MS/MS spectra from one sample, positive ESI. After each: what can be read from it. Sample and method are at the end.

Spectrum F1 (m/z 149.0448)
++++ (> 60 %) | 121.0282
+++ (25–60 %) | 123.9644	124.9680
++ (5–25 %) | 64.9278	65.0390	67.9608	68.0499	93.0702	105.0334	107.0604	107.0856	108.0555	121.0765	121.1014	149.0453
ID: No annotation. Retention time: 161 s.

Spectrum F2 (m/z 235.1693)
++++ (> 60 %) | 235.1692 [C15H23O2+ precursor]
+++ (25–60 %) | 179.1066 [C11H15O2+]
++ (5–25 %) | 57.0703 [C4H9+]
+ (≤ 5 %) | 95.0853	109.1010	123.0437	180.1098	193.9300	217.1959	217.9036
ID: Tentatively 3,5-Ditert-butyl-4-hydroxybenzaldehyde, CC(C)(C)c1cc(C=O)cc(C(C)(C)C)c1O or a related isomer (C15H22O2, [M+H]+). (p = 0.59). Retention time: 152 s.
Chance of each structure for C15H22O2 [M+H]+: 3,5-Ditert-butyl-4-hydroxybenzaldehyde, CC(C)(C)c1cc(C=O)cc(C(C)(C)C)c1O, p=0.44 | 3,5-Di-tert-butylsalicylaldehyde, CC(C)(C)c1cc(C=O)c(O)c(C(C)(C)C)c1, p=0.06 | something else, p=0.50

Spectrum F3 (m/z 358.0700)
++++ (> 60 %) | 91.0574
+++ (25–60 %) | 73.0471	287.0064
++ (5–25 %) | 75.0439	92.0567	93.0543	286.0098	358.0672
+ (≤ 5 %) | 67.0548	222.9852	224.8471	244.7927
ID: Unassigned. Retention time: 172 s.

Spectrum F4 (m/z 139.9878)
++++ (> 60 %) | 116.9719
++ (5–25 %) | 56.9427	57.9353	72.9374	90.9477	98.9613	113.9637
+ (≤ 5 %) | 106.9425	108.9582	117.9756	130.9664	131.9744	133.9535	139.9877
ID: Reads as inorganic or metal-containing ion. (p = 0.80). Retention time: 162 s.

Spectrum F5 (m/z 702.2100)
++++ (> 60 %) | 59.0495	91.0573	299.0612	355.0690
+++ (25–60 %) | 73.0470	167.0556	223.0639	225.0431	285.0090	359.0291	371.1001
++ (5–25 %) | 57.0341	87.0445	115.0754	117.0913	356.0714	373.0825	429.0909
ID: Reads as siloxane background ion. (p = 0.95). Retention time: 181 s.

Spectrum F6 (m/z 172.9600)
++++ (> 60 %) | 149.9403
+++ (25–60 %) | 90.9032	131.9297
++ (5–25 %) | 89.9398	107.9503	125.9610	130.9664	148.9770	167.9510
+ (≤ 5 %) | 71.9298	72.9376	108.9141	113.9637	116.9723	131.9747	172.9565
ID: Reads as inorganic or metal-containing ion. (p = 0.80). Retention time: 159 s.

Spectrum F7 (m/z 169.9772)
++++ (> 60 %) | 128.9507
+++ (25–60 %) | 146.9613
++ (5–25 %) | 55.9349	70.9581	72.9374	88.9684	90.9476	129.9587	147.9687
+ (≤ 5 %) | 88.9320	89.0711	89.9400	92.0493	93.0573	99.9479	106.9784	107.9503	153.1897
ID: Reads as inorganic or metal-containing ion. (p = 0.80). Retention time: 168 s.

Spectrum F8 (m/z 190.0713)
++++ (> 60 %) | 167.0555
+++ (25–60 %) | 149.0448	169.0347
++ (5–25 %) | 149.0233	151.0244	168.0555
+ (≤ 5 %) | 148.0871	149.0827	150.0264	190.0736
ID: Reads as siloxane background ion. (p = 0.95). Retention time: 162 s.

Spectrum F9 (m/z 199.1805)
++++ (> 60 %) | 74.0967 [C4H12N+]
+++ (25–60 %) | 117.9594	158.1536 [C9H20NO+]	199.1803 [C11H23N2O+ precursor]
++ (5–25 %) | 100.0759 [C5H10NO+]	115.9643	135.9701
+ (≤ 5 %) | 76.9330	91.0541 [C7H7+]	116.9618
ID: Ion C11H23N2O+, likely [M+H]+ of C11H22N2O; structure open. (p = 0.76). Retention time: 161 s.
Chance of each structure for C11H22N2O [M+H]+: 3-cyclohexyl-1,1-diethylurea, CCN(CC)C(=O)NC1CCCCC1, p=0.30 | something else, p=0.70

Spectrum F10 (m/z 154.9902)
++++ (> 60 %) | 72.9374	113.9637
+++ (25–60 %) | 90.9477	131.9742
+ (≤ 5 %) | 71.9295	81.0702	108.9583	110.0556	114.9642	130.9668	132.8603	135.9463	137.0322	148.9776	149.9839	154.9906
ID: Reads as inorganic or metal-containing ion. (p = 0.80). Retention time: 175 s.

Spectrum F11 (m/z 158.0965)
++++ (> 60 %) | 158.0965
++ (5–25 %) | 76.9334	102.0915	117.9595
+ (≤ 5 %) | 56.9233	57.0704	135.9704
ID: Reads as inorganic or metal-containing ion. A better scan would help confirm this. (p = 0.78). Retention time: 165 s.

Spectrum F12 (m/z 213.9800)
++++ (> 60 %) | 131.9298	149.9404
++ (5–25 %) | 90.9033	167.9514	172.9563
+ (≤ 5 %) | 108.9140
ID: Reads as inorganic or metal-containing ion. (p = 0.80). Retention time: 163 s.

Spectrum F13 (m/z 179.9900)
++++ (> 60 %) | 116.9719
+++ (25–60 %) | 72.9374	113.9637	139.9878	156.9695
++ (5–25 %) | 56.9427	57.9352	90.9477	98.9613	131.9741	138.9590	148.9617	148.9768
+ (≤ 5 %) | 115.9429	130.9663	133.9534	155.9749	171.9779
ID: Reads as inorganic or metal-containing ion. (p = 0.80). Retention time: 161 s.

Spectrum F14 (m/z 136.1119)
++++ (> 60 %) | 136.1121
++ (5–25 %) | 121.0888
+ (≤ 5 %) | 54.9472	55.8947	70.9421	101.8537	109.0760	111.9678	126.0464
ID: Ion formula C9H14N+; adduct and structure open. Retention time: 167 s.

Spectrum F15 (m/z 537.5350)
++++ (> 60 %) | 282.2786 [C18H36NO+]
+++ (25–60 %) | 281.2947 [C18H37N2+]	299.3054 [C18H39N2O+]
++ (5–25 %) | 283.2818
+ (≤ 5 %) | 537.5344 [C34H69N2O2+ precursor]
ID: Tentatively N-[2-(hexadecanoylamino)ethyl]hexadecanamide, CCCCCCCCCCCCCCCC(=O)NCCNC(=O)CCCCCCCCCCCCCCC or a related isomer (C34H68N2O2, [M+H]+). (p = 0.51). Retention time: 179 s.
Chance of each structure for C34H68N2O2 [M+H]+: N-[2-(hexadecanoylamino)ethyl]hexadecanamide, CCCCCCCCCCCCCCCC(=O)NCCNC(=O)CCCCCCCCCCCCCCC, p=0.46 | something else, p=0.54

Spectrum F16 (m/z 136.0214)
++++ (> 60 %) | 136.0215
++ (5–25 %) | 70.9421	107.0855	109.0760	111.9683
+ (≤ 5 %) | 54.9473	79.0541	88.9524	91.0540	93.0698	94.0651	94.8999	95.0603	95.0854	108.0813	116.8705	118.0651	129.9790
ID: Tentative composition C7H6NS+. This spectrum alone may not be enough to confirm it. Retention time: 157 s.

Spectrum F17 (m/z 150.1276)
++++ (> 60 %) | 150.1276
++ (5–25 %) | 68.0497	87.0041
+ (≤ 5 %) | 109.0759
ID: Ion formula C10H16N+; adduct and structure open. Retention time: 174 s.

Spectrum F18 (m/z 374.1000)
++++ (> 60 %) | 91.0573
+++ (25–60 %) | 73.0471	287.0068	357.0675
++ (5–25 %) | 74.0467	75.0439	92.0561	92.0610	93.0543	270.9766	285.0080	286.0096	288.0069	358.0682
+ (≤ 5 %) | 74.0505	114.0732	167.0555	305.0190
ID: No confident match or formula. Retention time: 165 s.

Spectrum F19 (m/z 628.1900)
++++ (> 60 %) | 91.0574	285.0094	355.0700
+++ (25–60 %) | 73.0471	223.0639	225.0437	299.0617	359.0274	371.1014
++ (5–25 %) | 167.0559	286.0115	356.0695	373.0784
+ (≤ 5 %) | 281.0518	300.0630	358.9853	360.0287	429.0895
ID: Reads as siloxane background ion. (p = 0.95). Retention time: 172 s.

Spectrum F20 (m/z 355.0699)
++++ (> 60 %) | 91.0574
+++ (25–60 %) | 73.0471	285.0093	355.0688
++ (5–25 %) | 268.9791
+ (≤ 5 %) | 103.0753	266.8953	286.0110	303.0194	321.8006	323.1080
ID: Reads as siloxane background ion. (p = 0.95). Retention time: 186 s.

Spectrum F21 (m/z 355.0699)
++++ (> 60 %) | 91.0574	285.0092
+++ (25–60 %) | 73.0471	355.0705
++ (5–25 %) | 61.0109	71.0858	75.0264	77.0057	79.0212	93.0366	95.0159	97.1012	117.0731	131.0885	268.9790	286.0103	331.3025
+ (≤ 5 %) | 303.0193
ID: Reads as siloxane background ion. (p = 0.95). Retention time: 156 s.

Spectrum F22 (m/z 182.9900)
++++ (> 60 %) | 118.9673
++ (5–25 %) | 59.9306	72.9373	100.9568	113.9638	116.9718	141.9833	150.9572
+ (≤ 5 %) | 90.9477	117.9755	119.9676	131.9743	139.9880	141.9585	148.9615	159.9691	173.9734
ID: Reads as inorganic or metal-containing ion. (p = 0.80). Retention time: 171 s.

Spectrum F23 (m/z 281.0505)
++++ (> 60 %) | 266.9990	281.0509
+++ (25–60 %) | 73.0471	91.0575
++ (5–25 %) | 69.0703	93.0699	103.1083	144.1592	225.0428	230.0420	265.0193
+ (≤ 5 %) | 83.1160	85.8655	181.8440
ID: Reads as siloxane background ion. (p = 0.95). Retention time: 160 s.

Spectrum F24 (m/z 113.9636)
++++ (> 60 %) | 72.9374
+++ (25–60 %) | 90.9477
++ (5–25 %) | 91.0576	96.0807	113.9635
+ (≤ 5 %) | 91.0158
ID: Reads as inorganic or metal-containing ion. (p = 0.65). Retention time: 169 s.

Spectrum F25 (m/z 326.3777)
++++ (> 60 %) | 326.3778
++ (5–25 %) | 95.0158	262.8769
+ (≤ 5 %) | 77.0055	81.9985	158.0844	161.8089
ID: Tentative composition C22H48N+. A better scan would help confirm this. Retention time: 154 s.

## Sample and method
Acquired on: Q Exactive
Study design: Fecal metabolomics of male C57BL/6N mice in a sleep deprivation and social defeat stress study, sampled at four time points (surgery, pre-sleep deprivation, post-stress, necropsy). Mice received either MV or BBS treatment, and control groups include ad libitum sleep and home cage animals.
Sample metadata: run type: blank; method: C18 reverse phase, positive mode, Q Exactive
Project: ONR Primary - Stool
Repository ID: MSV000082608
